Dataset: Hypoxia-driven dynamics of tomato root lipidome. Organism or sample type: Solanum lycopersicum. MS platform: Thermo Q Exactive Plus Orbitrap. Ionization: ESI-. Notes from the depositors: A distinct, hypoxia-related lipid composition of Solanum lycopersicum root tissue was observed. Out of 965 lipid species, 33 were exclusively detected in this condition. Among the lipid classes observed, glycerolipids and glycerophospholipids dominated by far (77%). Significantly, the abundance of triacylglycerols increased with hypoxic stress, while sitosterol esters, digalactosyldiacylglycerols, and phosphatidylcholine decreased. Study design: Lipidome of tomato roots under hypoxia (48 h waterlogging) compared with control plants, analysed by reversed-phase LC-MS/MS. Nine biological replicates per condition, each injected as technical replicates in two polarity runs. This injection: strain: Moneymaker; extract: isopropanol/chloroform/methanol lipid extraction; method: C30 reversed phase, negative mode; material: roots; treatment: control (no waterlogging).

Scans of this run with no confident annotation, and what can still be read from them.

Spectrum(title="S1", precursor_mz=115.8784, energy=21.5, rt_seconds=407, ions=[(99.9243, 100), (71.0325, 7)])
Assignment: Likely inorganic or metal-containing ion. A better scan would help confirm this. The spectrum may be mixed.

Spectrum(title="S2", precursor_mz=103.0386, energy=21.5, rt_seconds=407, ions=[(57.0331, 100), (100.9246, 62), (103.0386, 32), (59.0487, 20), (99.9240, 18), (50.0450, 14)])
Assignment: Mass differences fit CH2O2 to 57.0331. The spectrum may be mixed.

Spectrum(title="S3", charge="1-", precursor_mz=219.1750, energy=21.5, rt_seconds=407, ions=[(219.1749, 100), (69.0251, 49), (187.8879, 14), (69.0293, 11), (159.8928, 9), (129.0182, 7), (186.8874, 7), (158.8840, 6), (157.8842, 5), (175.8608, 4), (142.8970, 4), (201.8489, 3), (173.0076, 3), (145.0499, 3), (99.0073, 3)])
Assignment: Likely inorganic or metal-containing ion. A better scan would help confirm this. The spectrum may be mixed.
